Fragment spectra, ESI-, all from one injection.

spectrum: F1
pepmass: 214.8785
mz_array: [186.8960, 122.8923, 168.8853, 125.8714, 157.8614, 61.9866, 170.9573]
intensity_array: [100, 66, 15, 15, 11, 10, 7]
Reads as inorganic or metal-containing ion. tR 2.9 min. Energy setting: 30.

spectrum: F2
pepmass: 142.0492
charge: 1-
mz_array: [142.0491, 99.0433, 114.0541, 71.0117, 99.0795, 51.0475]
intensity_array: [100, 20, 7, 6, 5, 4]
Losses from the precursor: CO to 114.0541, HNCO to 99.0433. tR 2.9 min. Energy setting: 30.

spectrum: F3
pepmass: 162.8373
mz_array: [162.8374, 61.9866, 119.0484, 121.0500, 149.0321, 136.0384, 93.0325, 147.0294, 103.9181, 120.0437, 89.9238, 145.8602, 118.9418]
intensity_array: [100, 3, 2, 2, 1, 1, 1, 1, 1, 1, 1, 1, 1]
Unknown. tR 2.9 min. Energy setting: 30.

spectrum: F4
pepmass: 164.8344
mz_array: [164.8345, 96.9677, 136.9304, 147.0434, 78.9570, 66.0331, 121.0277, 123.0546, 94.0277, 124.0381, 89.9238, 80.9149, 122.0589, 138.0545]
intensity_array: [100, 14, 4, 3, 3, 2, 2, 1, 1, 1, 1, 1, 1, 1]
Reads as inorganic or metal-containing ion. tR 3.0 min. Energy setting: 30.

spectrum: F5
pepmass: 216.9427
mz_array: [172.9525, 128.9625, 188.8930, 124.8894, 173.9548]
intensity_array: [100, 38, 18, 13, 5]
Reads as inorganic or metal-containing ion. tR 3.0 min. Energy setting: 30.

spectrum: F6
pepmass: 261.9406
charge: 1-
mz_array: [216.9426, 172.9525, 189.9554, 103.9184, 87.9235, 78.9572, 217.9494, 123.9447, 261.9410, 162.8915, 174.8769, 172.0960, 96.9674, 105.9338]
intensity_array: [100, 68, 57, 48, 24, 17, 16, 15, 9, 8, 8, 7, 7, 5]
Reads as inorganic or metal-containing ion. tR 3.0 min. Energy setting: 30.

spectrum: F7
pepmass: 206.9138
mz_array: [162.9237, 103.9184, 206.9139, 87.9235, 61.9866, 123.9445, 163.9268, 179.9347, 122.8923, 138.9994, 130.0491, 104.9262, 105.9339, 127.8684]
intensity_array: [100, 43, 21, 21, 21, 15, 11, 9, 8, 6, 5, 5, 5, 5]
Reads as inorganic or metal-containing ion. tR 3.0 min. Energy setting: 30.

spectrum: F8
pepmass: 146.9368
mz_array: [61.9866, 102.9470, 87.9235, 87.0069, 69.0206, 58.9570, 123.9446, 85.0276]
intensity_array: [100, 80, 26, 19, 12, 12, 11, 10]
Reads as inorganic or metal-containing ion. tR 3.1 min. Energy setting: 30.

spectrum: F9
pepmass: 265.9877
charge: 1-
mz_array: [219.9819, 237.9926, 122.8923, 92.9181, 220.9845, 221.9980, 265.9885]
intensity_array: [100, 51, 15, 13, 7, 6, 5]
Reads as inorganic or metal-containing ion. tR 3.2 min. Energy setting: 30.

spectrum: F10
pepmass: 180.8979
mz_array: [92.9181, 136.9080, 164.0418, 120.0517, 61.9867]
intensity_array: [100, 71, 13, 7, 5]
Reads as inorganic or metal-containing ion. tR 3.3 min. Energy setting: 30.

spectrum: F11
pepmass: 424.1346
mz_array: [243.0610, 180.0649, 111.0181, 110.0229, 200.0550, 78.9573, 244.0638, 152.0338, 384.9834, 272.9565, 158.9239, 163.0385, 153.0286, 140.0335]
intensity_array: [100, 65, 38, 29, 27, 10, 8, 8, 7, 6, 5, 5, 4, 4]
No confident match or formula. tR 3.4 min. Energy setting: 30.

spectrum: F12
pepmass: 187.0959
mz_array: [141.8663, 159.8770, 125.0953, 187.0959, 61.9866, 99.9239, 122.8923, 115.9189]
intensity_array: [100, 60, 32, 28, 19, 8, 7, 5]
Tentative composition C9H15O4-. Much of the strong signal is not assigned to this ion. The spectrum may be mixed. tR 3.5 min. Energy setting: 30.

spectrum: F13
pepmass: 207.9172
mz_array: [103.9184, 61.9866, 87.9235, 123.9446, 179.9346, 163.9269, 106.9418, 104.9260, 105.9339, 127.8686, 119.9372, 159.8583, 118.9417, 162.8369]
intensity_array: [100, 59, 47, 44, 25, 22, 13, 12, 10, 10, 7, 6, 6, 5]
Reads as inorganic or metal-containing ion. The spectrum may be mixed. tR 3.6 min. Energy setting: 30.

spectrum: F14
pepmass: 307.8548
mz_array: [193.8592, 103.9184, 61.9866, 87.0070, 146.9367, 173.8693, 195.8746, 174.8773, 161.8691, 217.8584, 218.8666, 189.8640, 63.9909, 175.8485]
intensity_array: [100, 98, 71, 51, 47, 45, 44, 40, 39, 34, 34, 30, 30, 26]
Reads as inorganic or metal-containing ion. The spectrum may be mixed. tR 3.6 min. Energy setting: 30.

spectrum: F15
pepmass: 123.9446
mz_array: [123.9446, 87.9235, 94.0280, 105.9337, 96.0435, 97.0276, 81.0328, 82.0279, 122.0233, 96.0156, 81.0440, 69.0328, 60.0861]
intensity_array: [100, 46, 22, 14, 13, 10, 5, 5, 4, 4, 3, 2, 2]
Losses from the precursor: H2O to 105.9337, 2 H2O to 87.9235. tR 3.6 min. Energy setting: 30.

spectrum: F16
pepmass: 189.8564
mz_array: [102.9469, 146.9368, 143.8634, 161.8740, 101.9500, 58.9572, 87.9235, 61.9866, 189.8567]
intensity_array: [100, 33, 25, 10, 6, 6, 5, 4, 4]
Reads as inorganic or metal-containing ion. tR 3.6 min. Energy setting: 30.

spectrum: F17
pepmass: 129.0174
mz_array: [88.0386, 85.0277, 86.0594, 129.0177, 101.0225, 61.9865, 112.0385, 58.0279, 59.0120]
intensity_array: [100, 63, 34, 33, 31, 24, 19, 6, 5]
Losses from the precursor: CO to 101.0225, CO2 to 85.0277. The spectrum may be mixed. tR 3.7 min. Energy setting: 30.

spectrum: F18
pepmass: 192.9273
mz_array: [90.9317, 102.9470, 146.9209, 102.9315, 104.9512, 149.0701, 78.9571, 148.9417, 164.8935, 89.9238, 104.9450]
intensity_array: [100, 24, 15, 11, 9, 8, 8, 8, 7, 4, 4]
Reads as inorganic or metal-containing ion. tR 3.7 min. Energy setting: 30.

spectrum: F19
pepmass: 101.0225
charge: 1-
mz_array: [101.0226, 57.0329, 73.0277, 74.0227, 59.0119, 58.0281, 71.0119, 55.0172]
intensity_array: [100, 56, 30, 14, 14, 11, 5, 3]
Losses from the precursor: CO to 73.0277, C2H2O to 59.0119, CO2 to 57.0329. tR 3.8 min. Energy setting: 30.

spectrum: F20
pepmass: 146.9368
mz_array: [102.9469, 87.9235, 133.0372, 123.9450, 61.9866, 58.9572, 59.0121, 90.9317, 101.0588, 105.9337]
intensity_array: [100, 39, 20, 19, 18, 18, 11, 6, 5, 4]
Reads as inorganic or metal-containing ion. tR 3.9 min. Energy setting: 30.

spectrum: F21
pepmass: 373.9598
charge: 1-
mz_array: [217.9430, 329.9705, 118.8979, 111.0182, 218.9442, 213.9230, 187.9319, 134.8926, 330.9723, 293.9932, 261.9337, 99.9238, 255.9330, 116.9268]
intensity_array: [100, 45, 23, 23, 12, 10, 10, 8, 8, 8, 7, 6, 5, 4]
Reads as inorganic or metal-containing ion. tR 3.9 min. Energy setting: 30.

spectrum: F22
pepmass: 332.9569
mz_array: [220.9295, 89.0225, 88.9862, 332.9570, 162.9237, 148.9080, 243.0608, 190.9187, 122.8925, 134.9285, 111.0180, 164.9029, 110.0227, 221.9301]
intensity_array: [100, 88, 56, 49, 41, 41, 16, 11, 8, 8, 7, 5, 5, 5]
Reads as inorganic or metal-containing ion. The spectrum may be mixed. tR 4.0 min. Energy setting: 30.

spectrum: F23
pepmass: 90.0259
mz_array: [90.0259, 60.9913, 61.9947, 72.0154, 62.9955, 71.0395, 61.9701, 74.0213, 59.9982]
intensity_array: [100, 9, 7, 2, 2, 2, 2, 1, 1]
Losses from the precursor: H2O to 72.0154, C2H4 to 61.9947. tR 4.2 min. Energy setting: 30.

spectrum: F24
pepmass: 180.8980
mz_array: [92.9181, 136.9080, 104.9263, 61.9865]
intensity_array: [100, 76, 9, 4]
Reads as inorganic or metal-containing ion. tR 4.2 min. Energy setting: 30.

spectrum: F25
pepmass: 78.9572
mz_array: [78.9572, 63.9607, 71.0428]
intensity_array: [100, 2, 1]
Reads as inorganic or metal-containing ion. This scan alone may not settle the call. tR 4.3 min. Energy setting: 30.

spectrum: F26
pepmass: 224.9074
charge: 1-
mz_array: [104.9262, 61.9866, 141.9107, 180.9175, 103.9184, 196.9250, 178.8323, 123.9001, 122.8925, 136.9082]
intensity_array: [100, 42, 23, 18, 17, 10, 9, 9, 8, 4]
Reads as inorganic or metal-containing ion. The spectrum may be mixed. tR 4.4 min. Energy setting: 30.

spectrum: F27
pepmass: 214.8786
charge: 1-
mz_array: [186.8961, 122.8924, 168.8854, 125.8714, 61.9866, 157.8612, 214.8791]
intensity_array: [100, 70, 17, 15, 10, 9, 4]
Reads as inorganic or metal-containing ion. tR 4.5 min. Energy setting: 30.

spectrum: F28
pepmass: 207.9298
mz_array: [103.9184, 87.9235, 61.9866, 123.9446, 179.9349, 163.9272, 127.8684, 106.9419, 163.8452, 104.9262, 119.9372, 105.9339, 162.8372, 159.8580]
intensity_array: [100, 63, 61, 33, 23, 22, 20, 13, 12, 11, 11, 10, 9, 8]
Reads as inorganic or metal-containing ion. tR 4.5 min. Energy setting: 30.

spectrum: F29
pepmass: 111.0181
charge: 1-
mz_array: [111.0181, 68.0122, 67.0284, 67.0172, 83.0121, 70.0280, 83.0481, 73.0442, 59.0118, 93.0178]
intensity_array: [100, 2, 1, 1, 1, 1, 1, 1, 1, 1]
Losses from the precursor: HNCO to 68.0122, CO2 to 67.0284. tR 4.5 min. Energy setting: 30.

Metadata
Source: Homo sapiens
Run details: method: negative mode, HSS T3 reversed phase; strain: RKO; time: 72 h pyruvate deprivation; treatment: nicotinamide 10 mM for 6 h, then pyruvate deprivation; material: colorectal cancer cells; genotype: SIRT3 knockdown (shSIRT3)
Title: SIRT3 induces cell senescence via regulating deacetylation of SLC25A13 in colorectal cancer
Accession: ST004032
